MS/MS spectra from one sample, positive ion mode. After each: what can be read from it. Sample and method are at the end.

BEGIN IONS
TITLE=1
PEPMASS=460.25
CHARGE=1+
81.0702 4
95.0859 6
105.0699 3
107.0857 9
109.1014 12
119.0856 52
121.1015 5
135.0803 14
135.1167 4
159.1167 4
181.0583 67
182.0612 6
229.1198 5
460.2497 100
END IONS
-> By mass alone: 135.0803 C9H11O+, 119.0856 C9H11+, 109.1014 C8H13+, 107.0857 C8H11+, 105.0699 C8H9+, 95.0859 C7H11+, 81.0702 C6H9+. No formula scored well. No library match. Retention time: 4.9 min.

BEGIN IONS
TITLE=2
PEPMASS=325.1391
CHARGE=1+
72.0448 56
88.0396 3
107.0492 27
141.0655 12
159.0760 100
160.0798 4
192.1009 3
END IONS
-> By mass alone: 141.0655 C6H9N2O2+, 107.0492 C7H7O+, 72.0448 C3H6NO+. No formula scored well. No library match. Retention time: 4.9 min.

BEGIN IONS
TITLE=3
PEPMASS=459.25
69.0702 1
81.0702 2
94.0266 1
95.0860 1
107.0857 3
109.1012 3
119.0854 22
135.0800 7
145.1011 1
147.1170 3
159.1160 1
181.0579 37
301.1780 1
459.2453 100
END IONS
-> By mass alone: 119.0854 C9H11+, 109.1012 C8H13+, 107.0857 C8H11+, 81.0702 C6H9+. No formula scored well. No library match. Retention time: 4.9 min.

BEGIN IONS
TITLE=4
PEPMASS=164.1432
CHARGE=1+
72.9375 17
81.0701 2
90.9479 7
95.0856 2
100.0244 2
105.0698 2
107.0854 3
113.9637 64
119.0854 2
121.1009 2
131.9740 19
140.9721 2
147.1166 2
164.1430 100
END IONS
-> Reads as inorganic or metal-containing ion. Retention time: 5.0 min.

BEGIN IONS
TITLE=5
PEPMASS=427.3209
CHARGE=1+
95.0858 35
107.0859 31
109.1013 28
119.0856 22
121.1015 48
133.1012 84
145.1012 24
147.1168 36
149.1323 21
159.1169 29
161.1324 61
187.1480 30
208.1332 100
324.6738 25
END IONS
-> By mass alone: 161.1324 C12H17+, 119.0856 C9H11+, 109.1013 C8H13+, 107.0859 C8H11+, 95.0858 C7H11+. No formula scored well. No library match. Retention time: 5.1 min.

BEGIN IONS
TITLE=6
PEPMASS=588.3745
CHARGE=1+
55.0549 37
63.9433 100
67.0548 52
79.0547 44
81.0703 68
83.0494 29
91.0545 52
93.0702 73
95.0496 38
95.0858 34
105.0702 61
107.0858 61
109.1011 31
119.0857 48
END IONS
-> By mass alone: 119.0857 C9H11+, 109.1011 C8H13+, 107.0858 C8H11+, 105.0702 C8H9+, 95.0858 C7H11+, 95.0496 C6H7O+, 93.0702 C7H9+, 91.0545 C7H7+, 83.0494 C5H7O+, 81.0703 C6H9+, 79.0547 C6H7+, 67.0548 C5H7+, 55.0549 C4H7+. Often a marker: 91.0545 (benzyl or tropylium); isomers are possible. No formula scored well. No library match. Retention time: 5.0 min.

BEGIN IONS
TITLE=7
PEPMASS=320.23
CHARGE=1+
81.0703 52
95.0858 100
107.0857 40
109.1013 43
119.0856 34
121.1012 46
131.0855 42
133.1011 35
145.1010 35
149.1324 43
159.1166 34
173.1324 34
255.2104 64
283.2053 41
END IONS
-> Ion formula C20H31O3+; adduct and structure open. What was isolated is the M+1 isotope of that ion. Retention time: 4.9 min.

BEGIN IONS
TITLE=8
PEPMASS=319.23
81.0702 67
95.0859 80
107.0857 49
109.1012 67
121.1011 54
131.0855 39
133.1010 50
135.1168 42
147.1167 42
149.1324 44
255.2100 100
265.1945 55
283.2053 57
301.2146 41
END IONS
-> By mass alone: 109.1012 C8H13+, 107.0857 C8H11+, 95.0859 C7H11+, 81.0702 C6H9+. No formula scored well. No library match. Retention time: 5.0 min.

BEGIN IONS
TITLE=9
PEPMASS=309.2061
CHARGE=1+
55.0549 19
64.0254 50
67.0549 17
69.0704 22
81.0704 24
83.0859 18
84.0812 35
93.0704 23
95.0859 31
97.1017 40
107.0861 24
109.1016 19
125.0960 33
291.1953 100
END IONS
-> By mass alone: 125.0960 C8H13O+, 109.1016 C8H13+, 107.0861 C8H11+, 97.1017 C7H13+, 95.0859 C7H11+, 93.0704 C7H9+, 84.0812 C5H10N+, 83.0859 C6H11+, 81.0704 C6H9+, 69.0704 C5H9+, 67.0549 C5H7+. Often a marker: 84.0812 (lysine or pipecolate immonium); isomers are possible. No formula scored well. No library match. Retention time: 5.1 min.

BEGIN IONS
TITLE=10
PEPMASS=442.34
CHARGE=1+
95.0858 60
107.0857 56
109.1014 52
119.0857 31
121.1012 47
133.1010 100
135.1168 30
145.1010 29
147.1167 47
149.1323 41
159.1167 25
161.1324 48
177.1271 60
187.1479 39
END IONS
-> Best ion formula, uncertain: C29H45O3+. What was isolated is the M+1 isotope of that ion. Retention time: 5.0 min.

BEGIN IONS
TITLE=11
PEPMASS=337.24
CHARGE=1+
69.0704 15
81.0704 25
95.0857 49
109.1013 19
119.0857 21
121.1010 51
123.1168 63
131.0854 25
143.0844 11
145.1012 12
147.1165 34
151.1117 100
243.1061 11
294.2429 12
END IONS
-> By mass alone: 131.0854 C10H11+, 119.0857 C9H11+, 109.1013 C8H13+, 95.0857 C7H11+, 81.0704 C6H9+, 69.0704 C5H9+. No formula scored well. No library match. Retention time: 5.0 min.

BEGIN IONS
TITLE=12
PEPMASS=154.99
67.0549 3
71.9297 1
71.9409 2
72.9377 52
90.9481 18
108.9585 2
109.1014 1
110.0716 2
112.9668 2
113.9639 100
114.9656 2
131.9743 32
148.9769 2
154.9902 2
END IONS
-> Reads as inorganic or metal-containing ion. Retention time: 5.0 min.

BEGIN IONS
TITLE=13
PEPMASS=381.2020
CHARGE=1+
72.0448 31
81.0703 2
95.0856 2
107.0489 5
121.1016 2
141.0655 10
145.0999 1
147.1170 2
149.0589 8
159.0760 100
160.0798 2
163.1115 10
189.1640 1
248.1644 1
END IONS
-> By mass alone: 141.0655 C6H9N2O2+, 107.0489 C7H7O+, 72.0448 C3H6NO+. No formula scored well. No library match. Retention time: 4.9 min.

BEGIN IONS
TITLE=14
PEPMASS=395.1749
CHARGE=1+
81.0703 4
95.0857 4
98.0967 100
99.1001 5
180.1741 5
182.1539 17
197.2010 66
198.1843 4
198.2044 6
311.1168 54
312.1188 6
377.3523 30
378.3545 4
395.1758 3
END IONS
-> By mass alone: 98.0967 C6H12N+. No formula scored well. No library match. Retention time: 5.0 min.

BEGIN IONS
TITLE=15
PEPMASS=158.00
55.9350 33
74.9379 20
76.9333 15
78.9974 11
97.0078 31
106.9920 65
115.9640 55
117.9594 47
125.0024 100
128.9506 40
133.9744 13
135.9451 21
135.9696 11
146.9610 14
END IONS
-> Reads as inorganic or metal-containing ion. This scan alone may not settle the call. Retention time: 5.0 min.

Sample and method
Source: Euphorbiaceae
Instrument: Q-Exactive Plus
Preparation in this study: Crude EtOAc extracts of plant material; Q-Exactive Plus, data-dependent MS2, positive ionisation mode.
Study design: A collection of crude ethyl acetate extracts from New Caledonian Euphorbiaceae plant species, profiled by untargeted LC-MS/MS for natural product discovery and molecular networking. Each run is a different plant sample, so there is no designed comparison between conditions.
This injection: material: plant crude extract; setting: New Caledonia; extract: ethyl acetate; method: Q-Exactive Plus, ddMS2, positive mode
Study: New Caledonian Euphorbiaceae part1
